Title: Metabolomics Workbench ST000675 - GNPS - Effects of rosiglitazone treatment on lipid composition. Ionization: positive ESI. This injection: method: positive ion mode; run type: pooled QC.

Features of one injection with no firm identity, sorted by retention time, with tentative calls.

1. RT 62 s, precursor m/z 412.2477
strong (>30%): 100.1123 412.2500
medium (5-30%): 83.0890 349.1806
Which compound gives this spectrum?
Tentative formulas, best first: C25H34NO4+, score 0.35. Low-mass fragments fit 100.1123 C6H14N+.

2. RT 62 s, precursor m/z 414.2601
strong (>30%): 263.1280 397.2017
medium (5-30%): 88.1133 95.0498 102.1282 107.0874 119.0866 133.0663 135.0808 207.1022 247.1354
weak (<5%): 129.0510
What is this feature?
Low-mass fragments fit 119.0866 C9H11+, 102.1282 C6H16N+, 95.0498 C6H7O+, 88.1133 C5H14N+.

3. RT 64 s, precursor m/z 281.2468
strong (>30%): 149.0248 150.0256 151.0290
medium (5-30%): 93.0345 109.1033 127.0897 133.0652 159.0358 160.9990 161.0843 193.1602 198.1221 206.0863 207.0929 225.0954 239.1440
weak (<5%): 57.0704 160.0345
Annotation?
Ion formula probably C18H33O2+. A better scan would help confirm this. Much of the strong signal is not assigned to this ion.

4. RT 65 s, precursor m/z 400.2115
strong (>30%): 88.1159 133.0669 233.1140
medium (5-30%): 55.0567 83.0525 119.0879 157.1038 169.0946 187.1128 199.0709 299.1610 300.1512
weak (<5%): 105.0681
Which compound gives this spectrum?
Ion formula probably C23H30NO5+. A better scan would help confirm this. Much of the strong signal is not assigned to this ion.

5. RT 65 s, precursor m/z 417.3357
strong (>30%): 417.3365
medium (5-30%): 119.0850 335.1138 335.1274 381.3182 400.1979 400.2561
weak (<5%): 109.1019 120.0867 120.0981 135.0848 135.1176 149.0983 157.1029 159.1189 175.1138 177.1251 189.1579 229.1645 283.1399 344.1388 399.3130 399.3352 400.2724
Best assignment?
Ion C27H45O3+, likely [M+H]+ of C27H44O3; structure open.

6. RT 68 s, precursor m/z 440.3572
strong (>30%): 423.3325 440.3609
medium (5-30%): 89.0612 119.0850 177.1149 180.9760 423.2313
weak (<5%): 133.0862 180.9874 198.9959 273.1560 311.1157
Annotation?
Ion formula probably C22H50NO7+. A better scan would help confirm this.

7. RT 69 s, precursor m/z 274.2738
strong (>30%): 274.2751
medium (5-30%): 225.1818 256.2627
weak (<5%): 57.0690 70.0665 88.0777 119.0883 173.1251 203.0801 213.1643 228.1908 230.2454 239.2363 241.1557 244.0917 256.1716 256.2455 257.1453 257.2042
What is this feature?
Ion formula probably C16H36NO2+.

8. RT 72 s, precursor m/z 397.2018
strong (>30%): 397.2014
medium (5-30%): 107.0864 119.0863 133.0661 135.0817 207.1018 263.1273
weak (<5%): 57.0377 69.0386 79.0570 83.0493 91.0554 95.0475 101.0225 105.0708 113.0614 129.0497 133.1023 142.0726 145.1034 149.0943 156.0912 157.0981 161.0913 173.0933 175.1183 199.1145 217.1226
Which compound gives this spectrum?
Ion formula probably C24H29O5+.
Possible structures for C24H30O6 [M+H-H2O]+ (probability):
0.10 Dimethyldibenzylidene sorbitol, Cc1ccc(C2OC3COC(c4ccc(C)c(C)c4)OC3C(C(O)CO)O2)cc1C
0.03 Cc1cc(C)cc(C2OC3COC(c4cc(C)cc(C)c4)OC3C(C(O)CO)O2)c1
0.87 none of these

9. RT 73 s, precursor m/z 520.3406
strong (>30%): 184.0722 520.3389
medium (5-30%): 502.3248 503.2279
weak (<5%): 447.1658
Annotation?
Composition C26H51NO7P+; not identified further. A better scan would help confirm this.

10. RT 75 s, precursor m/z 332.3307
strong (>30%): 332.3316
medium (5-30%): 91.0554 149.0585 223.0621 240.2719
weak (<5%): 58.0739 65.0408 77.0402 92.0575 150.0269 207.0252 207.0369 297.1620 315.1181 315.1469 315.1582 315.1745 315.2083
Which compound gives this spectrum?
Composition C23H42N+; not identified further. A better scan would help confirm this.

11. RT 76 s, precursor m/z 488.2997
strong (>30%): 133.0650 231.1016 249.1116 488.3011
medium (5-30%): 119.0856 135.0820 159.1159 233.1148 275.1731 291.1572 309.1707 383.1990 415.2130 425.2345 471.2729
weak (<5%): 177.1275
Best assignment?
Ion formula probably C28H42NO6+.

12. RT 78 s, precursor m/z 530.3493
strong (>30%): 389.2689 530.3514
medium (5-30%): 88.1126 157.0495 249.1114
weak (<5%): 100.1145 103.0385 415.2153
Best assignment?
Tentative formulas, best first: C31H48NO6+, score 0.51. Low-mass fragments fit 88.1126 C5H14N+.

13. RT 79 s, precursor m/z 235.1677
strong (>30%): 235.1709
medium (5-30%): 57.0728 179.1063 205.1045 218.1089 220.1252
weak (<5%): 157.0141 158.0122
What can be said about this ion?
Tentatively 3,5-Ditert-butyl-4-hydroxybenzaldehyde, CC(C)(C)c1cc(C=O)cc(C(C)(C)C)c1O or a related isomer (C15H22O2, [M+H]+).

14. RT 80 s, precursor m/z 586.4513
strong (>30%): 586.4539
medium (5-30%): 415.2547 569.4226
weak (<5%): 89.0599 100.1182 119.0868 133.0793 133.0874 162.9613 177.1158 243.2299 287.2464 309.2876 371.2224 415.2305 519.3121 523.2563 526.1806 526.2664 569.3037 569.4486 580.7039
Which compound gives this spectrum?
Composition C29H64NO10+; not identified further. A better scan would help confirm this.

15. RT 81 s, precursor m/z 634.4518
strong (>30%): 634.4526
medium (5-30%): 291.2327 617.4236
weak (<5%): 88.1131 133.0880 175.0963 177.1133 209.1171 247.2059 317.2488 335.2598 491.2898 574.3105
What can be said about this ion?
Composition C33H64NO10+; not identified further.

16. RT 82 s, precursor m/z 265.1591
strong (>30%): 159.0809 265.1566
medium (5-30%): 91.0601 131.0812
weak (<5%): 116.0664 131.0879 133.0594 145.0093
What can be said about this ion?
Tentative formulas, best first: C19H21O+, score 0.25. Low-mass fragments fit 131.0812 C5H11N2O2+.

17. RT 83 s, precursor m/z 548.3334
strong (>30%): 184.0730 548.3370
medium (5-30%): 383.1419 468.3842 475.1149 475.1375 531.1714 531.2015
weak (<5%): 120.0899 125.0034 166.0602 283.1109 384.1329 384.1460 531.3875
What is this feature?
Ion formula probably C27H51NO8P+. A better scan would help confirm this.

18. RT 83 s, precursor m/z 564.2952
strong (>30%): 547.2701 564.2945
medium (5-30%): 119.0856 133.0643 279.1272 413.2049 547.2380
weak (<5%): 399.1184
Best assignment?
Ion formula probably C33H42NO7+.

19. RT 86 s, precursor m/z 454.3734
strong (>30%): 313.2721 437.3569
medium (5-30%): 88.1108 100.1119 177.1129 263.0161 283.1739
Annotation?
Ion formula probably C23H52NO7+. A better scan would help confirm this.
